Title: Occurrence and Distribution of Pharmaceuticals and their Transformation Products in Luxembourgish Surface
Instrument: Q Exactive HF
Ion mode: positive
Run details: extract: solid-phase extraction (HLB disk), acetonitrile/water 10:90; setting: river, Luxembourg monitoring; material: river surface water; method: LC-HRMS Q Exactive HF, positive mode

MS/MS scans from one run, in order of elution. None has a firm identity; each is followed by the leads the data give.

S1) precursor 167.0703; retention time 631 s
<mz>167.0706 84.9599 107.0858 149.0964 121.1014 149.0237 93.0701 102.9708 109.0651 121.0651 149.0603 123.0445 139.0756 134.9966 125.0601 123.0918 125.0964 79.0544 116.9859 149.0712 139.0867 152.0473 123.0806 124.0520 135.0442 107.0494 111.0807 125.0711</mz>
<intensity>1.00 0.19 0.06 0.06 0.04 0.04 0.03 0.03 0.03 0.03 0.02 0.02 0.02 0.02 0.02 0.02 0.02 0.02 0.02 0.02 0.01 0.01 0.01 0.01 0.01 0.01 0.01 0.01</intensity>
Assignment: Ion formula probably C9H11O3+. The call may need more than this one scan.

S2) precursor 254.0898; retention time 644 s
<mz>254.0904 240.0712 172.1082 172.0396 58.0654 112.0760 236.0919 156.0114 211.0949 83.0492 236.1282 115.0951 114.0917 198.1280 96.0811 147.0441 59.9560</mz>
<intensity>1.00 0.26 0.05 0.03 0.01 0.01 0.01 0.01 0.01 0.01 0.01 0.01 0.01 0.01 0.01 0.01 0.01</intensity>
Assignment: Composition C12H13N3NaO2+; not identified further. This ion alone may not settle the call.

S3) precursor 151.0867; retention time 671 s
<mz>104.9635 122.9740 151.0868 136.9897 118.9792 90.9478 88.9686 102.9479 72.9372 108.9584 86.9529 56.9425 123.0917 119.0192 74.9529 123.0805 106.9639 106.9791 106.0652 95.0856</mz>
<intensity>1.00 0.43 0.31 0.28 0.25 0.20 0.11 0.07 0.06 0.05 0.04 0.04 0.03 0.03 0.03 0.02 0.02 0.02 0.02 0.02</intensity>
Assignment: Ion formula probably C8H11N2O+. This ion alone may not settle the call. Some main peaks are unassigned, so the spectrum may be mixed.

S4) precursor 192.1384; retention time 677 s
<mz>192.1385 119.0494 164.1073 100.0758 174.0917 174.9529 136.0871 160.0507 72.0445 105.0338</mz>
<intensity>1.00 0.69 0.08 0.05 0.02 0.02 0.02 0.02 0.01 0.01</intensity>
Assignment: Tentatively DEET, CCN(CC)C(=O)c1cccc(C)c1 or a related isomer (C12H17NO, [M+H]+).
Possible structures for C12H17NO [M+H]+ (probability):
DEET, CCN(CC)C(=O)c1cccc(C)c1, p=0.39
none of these, p=0.61
Assigned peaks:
100.0758 = C5H10NO+ (loss of C7H8)
119.0494 = C8H7O+ (loss of C4H11N)
164.1073 = C10H14NO+ (loss of C2H4)
192.1385 = C12H18NO+ precursor

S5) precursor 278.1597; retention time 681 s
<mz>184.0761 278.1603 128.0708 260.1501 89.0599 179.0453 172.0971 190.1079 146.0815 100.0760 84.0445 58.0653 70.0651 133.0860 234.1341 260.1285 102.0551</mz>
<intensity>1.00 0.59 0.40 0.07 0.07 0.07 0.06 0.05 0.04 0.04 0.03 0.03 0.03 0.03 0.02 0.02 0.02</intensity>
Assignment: Fragments with one fitting formula: 128.0708 C6H10NO2+, 89.0599 C4H9O2+. No confident formula. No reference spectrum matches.

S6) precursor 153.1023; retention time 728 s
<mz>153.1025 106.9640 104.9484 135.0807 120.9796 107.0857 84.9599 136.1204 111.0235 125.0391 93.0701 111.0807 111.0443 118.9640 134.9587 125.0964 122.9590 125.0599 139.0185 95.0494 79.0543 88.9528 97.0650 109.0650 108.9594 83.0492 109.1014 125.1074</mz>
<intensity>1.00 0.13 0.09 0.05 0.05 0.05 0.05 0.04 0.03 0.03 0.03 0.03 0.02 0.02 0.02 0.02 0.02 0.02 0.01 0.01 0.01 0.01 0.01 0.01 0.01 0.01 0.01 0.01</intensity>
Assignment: Likely formula C8H12N2O ([M+H]+, ion C8H13N2O+).

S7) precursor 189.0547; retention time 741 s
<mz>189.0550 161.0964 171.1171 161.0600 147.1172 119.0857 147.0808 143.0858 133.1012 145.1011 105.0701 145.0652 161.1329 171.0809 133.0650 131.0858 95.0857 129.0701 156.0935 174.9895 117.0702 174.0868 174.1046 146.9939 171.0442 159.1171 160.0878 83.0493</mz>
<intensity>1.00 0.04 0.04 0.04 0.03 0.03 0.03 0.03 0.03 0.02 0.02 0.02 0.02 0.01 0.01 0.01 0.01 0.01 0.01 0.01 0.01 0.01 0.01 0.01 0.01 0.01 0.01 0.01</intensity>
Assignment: Ion formula probably C11H9O3+. The call may need more than this one scan.

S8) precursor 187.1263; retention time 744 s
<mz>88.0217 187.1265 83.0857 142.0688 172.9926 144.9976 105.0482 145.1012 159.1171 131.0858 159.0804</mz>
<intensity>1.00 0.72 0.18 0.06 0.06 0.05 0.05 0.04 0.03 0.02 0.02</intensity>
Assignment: Likely 3-cyclohexyl-1,1-dimethylthiourea, CN(C)C(=S)NC1CCCCC1 (C9H18N2S, [M+H]+).
Possible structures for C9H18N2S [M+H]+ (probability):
3-cyclohexyl-1,1-dimethylthiourea, CN(C)C(=S)NC1CCCCC1, p=0.74
none of these, p=0.26
Assigned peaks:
83.0857 = C6H11+ from *C1CCCCC1
88.0217 = C3H6NS+ (loss of C6H13N)
105.0482 = C3H9N2S+ (loss of C6H10)
142.0688 = C7H12NS+ (loss of C2H7N)
187.1265 = C9H19N2S+ precursor

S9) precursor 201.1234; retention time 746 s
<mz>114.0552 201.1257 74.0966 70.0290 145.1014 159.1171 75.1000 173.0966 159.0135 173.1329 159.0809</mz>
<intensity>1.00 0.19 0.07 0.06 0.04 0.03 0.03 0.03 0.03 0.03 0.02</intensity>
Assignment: Tentatively dimorpholin-4-ylmethanone, O=C(N1CCOCC1)N1CCOCC1 or a related isomer (C9H16N2O3, [M+H]+).
Possible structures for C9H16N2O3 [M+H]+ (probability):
dimorpholin-4-ylmethanone, O=C(N1CCOCC1)N1CCOCC1, p=0.32
none of these, p=0.68
Assigned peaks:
70.0290 = C3H4NO+
74.0966 = C4H12N+
114.0552 = C5H8NO2+ (loss of C4H9NO)
201.1257 = C9H17N2O3+ precursor

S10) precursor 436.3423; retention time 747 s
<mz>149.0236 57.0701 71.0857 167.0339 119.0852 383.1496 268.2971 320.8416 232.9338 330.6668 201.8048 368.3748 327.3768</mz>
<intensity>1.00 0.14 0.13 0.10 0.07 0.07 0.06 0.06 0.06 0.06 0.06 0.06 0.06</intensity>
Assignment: [M+NH4]+ of C26H42O4; probably Diisononyl phthalate, CC(C)CCCCCCOC(=O)c1ccccc1C(=O)OCCCCCCC(C)C or a near isomer.
Possible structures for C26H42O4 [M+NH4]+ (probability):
Diisononyl phthalate, CC(C)CCCCCCOC(=O)c1ccccc1C(=O)OCCCCCCC(C)C, p=0.77
Bis(3,5,5-trimethylhexyl) phthalate, CC(CCOC(=O)c1ccccc1C(=O)OCCC(C)CC(C)(C)C)CC(C)(C)C, p=0.06
Dinonyl phthalate, CCCCCCCCCOC(=O)c1ccccc1C(=O)OCCCCCCCCC, p=0.04
none of these, p=0.13
Assigned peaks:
57.0701 = C4H9+
71.0857 = C5H11+
119.0852 = C9H11+
149.0236 = C8H5O3+
167.0339 = C8H7O4+

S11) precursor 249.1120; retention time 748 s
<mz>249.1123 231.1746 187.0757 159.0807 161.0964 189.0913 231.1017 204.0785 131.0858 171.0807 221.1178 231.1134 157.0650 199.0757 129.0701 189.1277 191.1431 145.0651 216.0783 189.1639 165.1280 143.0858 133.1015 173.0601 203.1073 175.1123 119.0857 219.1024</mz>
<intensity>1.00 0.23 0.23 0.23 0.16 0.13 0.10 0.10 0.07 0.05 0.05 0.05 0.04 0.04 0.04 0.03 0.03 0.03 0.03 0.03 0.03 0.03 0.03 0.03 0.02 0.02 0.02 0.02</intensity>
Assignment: Composition C14H17O4+; not identified further.
Assigned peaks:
119.0857 = C9H11+
129.0701 = C10H9+
131.0858 = C10H11+
133.1015 = C10H13+
143.0858 = C11H11+
145.0651 = C10H9O+
157.0650 = C11H9O+ (loss of C3H8O3)
159.0807 = C11H11O+ (loss of C3H6O3)
161.0964 = C11H13O+ (loss of C3H4O3)
165.1280 = C11H17O+ (loss of C3O3)
171.0807 = C12H11O+ (loss of C2H6O3)
173.0601 = C11H9O2+ (loss of C3H8O2)
175.1123 = C12H15O+ (loss of C2H2O3)
187.0757 = C12H11O2+ (loss of C2H6O2)
189.0913 = C12H13O2+ (loss of C2H4O2)
199.0757 = C13H11O2+ (loss of CH6O2)
203.1073 = C13H15O2+ (loss of CH2O2)
204.0785 = C12H12O3+•
216.0783 = C13H12O3+•
219.1024 = C13H15O3+ (loss of CH2O)
221.1178 = C13H17O3+ (loss of CO)
231.1017 = C14H15O3+ (loss of H2O)
249.1123 = C14H17O4+ precursor

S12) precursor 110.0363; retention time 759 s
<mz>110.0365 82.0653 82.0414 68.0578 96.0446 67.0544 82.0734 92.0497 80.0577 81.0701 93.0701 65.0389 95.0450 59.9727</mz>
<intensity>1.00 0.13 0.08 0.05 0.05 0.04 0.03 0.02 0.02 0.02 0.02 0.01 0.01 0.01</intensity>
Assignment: Neutral losses: CO to 82.0414. Fragments with one fitting formula: 65.0389 C5H5+. No confident formula. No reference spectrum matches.

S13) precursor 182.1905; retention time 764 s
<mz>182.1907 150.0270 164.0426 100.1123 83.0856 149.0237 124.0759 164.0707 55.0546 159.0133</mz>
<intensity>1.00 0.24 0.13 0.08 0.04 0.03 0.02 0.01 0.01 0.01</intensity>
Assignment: Composition C12H24N+; not identified further.

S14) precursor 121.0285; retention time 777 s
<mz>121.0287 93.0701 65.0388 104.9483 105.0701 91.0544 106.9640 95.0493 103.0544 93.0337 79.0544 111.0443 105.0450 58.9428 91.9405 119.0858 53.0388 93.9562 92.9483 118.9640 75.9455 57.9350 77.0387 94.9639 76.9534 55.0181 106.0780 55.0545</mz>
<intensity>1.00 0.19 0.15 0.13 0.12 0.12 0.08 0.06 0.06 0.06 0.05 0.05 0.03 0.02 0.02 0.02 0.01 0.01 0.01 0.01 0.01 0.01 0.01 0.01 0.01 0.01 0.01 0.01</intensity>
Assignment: Composition C7H5O2+; not identified further.

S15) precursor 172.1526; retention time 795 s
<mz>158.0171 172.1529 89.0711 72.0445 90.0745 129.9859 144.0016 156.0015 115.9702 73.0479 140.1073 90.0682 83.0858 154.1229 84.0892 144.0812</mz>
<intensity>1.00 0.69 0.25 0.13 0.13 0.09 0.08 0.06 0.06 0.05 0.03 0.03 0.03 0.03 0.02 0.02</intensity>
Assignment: Ion formula probably C9H19N2O+. What was isolated is the M+1 isotope of that ion.

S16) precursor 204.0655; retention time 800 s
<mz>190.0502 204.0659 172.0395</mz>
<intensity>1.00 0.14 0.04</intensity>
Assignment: Likely formula C11H9NO3 ([M+H]+, ion C11H10NO3+).
Assigned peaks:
190.0502 = C10H8NO3+ (loss of CH2)
204.0659 = C11H10NO3+ precursor

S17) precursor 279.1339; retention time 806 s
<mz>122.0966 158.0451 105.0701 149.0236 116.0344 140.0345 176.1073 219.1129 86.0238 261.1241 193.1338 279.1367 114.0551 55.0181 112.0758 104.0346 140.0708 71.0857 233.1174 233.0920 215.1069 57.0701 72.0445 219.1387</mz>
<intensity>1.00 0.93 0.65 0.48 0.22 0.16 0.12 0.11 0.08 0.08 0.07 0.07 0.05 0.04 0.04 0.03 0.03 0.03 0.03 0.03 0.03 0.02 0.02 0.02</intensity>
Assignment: Ion formula probably C14H19N2O4+. The call may need more than this one scan.
Assigned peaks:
55.0181 = C3H3O+
86.0238 = C3H4NO2+
105.0701 = C8H9+
112.0758 = C6H10NO+
114.0551 = C5H8NO2+
116.0344 = C4H6NO3+
122.0966 = C8H12N+
140.0345 = C6H6NO3+
149.0236 = C8H5O3+
158.0451 = C6H8NO4+
176.1073 = C11H14NO+
193.1338 = C11H17N2O+ (loss of C3H2O3)
219.1129 = C12H15N2O2+ (loss of C2H4O2)
261.1241 = C14H17N2O3+ (loss of H2O)
279.1367 = C14H19N2O4+ precursor

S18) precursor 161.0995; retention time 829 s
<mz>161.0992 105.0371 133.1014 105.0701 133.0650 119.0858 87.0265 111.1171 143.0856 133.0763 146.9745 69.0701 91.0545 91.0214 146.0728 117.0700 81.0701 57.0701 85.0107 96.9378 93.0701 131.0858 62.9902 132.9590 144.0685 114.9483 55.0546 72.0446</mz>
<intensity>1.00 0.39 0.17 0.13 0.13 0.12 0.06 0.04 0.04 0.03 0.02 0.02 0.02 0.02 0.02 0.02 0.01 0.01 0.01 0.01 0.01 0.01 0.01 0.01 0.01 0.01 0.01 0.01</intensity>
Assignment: Composition C8H17OS+; not identified further.

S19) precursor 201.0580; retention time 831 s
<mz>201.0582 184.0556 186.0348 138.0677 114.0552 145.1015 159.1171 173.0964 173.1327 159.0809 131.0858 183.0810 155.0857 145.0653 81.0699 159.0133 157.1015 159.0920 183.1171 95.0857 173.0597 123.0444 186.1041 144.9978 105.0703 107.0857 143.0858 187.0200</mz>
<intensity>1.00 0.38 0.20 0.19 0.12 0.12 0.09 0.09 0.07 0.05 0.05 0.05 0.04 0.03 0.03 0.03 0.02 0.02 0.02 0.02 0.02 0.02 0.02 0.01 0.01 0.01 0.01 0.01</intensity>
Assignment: Likely formula C9H12O3S ([M+H]+, ion C9H13O3S+). A better scan would help confirm this.
Possible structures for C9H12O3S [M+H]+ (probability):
1,4-dimethoxy-2-methylsulfinylbenzene, COc1ccc(OC)c(S(C)=O)c1, p=0.06
1,2-dimethoxy-4-methylsulfinylbenzene, COc1ccc(S(C)=O)cc1OC, p=0.06
none of these, p=0.88
Assigned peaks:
81.0699 = C6H9+
95.0857 = C7H11+
123.0444 = C7H7O2+ (loss of C2H6OS)
138.0677 = C8H10O2+•
184.0556 = C9H12O2S+•
186.0348 = C8H10O3S+•
201.0582 = C9H13O3S+ precursor
